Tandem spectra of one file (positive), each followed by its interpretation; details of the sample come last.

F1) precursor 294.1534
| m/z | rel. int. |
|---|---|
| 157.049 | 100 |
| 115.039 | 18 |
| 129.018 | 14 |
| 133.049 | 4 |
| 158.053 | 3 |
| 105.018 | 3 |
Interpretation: Likely Triethyl citrate, CCOC(=O)CC(O)(CC(=O)OCC)C(=O)OCC (C12H20O7, [M+NH4]+). Likely class: Carboxylic acids and derivatives. Confidence 0.88. tR 2.4 min.
Assigned peaks: 115.039: C5H7O3+ loss of C7H17NO4; 129.018: C5H5O4+ loss of C7H19NO3; 157.049: C7H9O4+ loss of C5H15NO3
Ranked candidates for C12H20O7 [M+NH4]+: Triethyl citrate, CCOC(=O)CC(O)(CC(=O)OCC)C(=O)OCC, p=0.88; other, p=0.12

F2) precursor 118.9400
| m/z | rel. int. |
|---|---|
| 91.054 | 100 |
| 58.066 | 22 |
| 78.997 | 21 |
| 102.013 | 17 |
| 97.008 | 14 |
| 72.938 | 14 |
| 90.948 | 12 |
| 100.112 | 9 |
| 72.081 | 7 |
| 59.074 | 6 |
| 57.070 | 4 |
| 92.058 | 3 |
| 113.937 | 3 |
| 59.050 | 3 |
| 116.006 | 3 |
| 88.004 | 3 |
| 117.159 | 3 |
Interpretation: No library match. No confident formula. tR 2.4 min.

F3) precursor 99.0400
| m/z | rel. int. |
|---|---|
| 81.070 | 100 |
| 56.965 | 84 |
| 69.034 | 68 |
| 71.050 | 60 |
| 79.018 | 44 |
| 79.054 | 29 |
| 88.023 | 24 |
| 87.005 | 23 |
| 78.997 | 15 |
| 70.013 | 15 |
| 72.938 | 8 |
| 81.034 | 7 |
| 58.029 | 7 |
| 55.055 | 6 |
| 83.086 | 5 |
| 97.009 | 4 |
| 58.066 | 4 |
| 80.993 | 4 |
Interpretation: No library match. No confident formula. tR 2.3 min.

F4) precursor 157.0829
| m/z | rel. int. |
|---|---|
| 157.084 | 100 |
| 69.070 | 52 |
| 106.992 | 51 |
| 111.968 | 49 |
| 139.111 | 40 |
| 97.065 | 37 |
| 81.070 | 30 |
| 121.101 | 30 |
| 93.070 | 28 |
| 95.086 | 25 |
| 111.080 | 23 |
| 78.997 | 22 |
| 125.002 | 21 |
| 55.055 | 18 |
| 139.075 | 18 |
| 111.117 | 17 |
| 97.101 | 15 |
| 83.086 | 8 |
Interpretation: Best ion formula, uncertain: C6H14NaO3+. This scan alone may not settle the call. Some main peaks are unassigned, so the spectrum may be mixed. tR 2.4 min.

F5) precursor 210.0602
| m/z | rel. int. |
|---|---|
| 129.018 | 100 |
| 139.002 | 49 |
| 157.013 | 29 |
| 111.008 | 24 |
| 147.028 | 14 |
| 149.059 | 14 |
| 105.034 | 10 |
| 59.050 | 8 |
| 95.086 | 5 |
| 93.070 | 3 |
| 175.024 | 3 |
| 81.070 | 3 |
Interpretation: Likely Citric acid, O=C(O)CC(O)(CC(=O)O)C(=O)O (C6H8O7, [M+NH4]+). Likely class: Carboxylic acids and derivatives. Confidence 0.84. tR 2.3 min.
Assigned peaks: 59.050: C3H7O+ loss of C3H5NO6; 111.008: C5H3O3+ loss of CH9NO4; 129.018: C5H5O4+ loss of CH7NO3; 147.028: C5H7O5+ loss of CH5NO2; 157.013: C6H5O5+ loss of 2 H2O + NH3
Ranked candidates for C6H8O7 [M+NH4]+: Citric acid, O=C(O)CC(O)(CC(=O)O)C(=O)O, p=0.84; other, p=0.16

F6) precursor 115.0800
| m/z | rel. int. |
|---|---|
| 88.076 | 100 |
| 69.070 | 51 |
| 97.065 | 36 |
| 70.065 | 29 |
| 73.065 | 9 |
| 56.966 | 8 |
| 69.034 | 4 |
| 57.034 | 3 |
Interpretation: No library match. No confident formula. tR 2.4 min.

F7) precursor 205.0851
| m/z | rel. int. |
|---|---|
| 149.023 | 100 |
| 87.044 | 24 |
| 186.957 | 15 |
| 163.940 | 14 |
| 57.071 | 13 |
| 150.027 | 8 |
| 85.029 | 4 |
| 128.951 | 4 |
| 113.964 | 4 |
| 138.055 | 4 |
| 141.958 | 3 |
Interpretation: Ion formula C12H13O3+; adduct and structure open. This scan alone may not settle the call. Confidence 0.95. tR 2.4 min.
Assigned peaks: 57.071: C4H9+ loss of C8H4O3; 85.029: C4H5O2+ loss of C8H8O; 87.044: C4H7O2+ loss of C8H6O; 149.023: C8H5O3+ loss of C4H8
Ranked candidates for C12H14O4 [M+H-H2O]+: Diethyl phthalate, CCOC(=O)c1ccccc1C(=O)OCC, p=0.20; Monobutyl phthalate, CCCCOC(=O)c1ccccc1C(=O)O, p=0.11; other, p=0.69

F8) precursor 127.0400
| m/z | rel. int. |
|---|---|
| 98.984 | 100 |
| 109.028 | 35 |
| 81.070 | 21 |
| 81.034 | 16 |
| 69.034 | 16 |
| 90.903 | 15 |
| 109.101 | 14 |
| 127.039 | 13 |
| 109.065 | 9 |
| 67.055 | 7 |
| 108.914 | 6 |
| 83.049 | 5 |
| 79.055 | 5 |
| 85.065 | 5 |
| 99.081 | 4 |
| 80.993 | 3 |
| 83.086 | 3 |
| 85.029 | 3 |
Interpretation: Ion formula C6H7O3+; adduct and structure open. Some main peaks are unassigned, so the spectrum may be mixed. tR 2.4 min.

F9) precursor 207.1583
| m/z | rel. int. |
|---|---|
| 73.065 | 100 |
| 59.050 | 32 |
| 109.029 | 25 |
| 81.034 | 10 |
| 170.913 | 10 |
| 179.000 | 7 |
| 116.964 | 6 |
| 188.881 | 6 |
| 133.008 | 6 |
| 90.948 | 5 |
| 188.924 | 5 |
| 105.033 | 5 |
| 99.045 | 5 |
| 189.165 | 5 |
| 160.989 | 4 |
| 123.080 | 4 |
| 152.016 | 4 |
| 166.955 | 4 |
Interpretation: C10H23O4+; most likely C10H22O4 as [M+H]+. No structure assigned. Likely class: Organooxygen compounds. This scan alone may not settle the call. Confidence 0.87. tR 2.4 min.
Assigned peaks: 59.050: C3H7O+ loss of C7H16O3; 73.065: C4H9O+ loss of C6H14O3; 81.034: C5H5O+ loss of C5H18O3; 99.045: C5H7O2+ loss of C5H16O2; 123.080: C8H11O+ loss of C2H12O3

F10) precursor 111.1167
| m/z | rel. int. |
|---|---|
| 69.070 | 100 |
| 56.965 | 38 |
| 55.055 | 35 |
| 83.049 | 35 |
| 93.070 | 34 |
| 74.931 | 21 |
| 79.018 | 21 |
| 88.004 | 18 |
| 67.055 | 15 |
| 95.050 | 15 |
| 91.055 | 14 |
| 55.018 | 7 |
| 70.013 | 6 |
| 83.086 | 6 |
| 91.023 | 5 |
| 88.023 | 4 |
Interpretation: Best ion formula, uncertain: C8H15+. tR 2.4 min.

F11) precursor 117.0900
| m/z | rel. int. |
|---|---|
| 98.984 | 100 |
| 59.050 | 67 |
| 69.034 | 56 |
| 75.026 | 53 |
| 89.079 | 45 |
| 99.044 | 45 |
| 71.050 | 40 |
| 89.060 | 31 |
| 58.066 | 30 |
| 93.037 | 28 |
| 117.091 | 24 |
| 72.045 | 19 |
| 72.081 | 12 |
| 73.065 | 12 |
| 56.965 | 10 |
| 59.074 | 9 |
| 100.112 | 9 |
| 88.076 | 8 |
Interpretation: Best ion formula, uncertain: C6H13O2+. Some main peaks are unassigned, so the spectrum may be mixed. tR 2.3 min.

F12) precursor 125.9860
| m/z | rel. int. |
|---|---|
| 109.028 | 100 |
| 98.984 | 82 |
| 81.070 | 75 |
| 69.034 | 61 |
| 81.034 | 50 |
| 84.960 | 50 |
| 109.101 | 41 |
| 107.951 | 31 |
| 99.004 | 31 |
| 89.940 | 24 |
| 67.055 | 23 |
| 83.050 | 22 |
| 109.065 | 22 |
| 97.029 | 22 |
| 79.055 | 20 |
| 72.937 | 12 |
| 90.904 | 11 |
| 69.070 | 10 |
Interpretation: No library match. No confident formula. tR 2.3 min.

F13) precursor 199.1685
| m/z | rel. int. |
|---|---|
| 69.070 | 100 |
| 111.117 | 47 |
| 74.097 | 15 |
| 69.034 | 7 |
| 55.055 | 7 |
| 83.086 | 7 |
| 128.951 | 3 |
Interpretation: C12H23O2+; most likely C12H22O2 as [M+H]+. No structure assigned. Confidence 0.89. tR 2.4 min.
Assigned peaks: 55.055: C4H7+ loss of C8H16O2; 69.034: C4H5O+ loss of C8H18O; 69.070: C5H9+ loss of C7H14O2; 83.086: C6H11+ loss of C6H12O2; 111.117: C8H15+ loss of C4H8O2

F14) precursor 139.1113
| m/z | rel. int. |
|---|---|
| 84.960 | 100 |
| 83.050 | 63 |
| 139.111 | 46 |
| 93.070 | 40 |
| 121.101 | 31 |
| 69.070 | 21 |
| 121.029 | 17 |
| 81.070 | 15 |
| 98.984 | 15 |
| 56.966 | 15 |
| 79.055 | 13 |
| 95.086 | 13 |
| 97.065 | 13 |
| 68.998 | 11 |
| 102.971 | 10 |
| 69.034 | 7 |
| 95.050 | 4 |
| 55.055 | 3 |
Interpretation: Ion formula C9H15O+; adduct and structure open. Confidence 1.00. tR 2.3 min.
Assigned peaks: 69.034: C4H5O+ loss of C5H10; 69.070: C5H9+ loss of C4H6O; 79.055: C6H7+ loss of C3H8O; 81.070: C6H9+ loss of C3H6O; 83.050: C5H7O+ loss of C4H8; 93.070: C7H9+ loss of C2H6O; 95.086: C7H11+ loss of C2H4O; 97.065: C6H9O+ loss of C3H6; 121.101: C9H13+ loss of H2O; 139.111: precursor
Ranked candidates for C9H14O [M+H]+: Trans,cis-2,6-Nonadienal, CCC=CCCC=CC=O, p=0.14; 7-methyloct-6-en-1-yn-3-ol, C#CC(O)CCC=C(C)C, p=0.05; CC(C)C1C=CC(=O)CC1, p=0.05; other, p=0.76

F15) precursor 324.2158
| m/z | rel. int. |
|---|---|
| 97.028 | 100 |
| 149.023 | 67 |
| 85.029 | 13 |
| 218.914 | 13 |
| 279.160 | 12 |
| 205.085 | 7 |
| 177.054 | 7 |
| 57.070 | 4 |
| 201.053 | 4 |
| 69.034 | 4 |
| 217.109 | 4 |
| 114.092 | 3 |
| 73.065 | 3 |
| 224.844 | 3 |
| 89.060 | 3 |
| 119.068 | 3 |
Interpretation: [M+NH4]+ of C18H26O4; a weak lead is Dipentyl phthalate, CCCCCOC(=O)c1ccccc1C(=O)OCCCCC or something close to it. Likely class: Benzene and substituted derivatives. Confidence 0.63. tR 2.4 min.
Assigned peaks: 57.070: C4H9+; 69.034: C4H5O+; 85.029: C4H5O2+; 97.028: C5H5O2+; 149.023: C8H5O3+ loss of C10H25NO; 177.054: C10H9O3+ loss of C8H21NO; 279.160: C16H23O4+ loss of C2H7N
Ranked candidates for C18H26O4 [M+NH4]+: Dipentyl phthalate, CCCCCOC(=O)c1ccccc1C(=O)OCCCCC, p=0.37; Monoisodecyl phthalate, CC(C)CCCCCCCOC(=O)c1ccccc1C(=O)O, p=0.04; 2-O-heptyl 1-O-propyl benzene-1,2-dicarboxylate, CCCCCCCOC(=O)c1ccccc1C(=O)OCCC, p=0.04; other, p=0.55

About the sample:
The study covers: Bacteria, Fungi
MS platform: Q Exactive Plus
Preparation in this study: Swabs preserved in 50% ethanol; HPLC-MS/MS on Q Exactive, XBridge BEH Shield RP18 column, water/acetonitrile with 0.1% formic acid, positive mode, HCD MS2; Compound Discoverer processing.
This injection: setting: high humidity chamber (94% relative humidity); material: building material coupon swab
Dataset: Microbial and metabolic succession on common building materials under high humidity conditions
Keywords: metabolomics, built environment
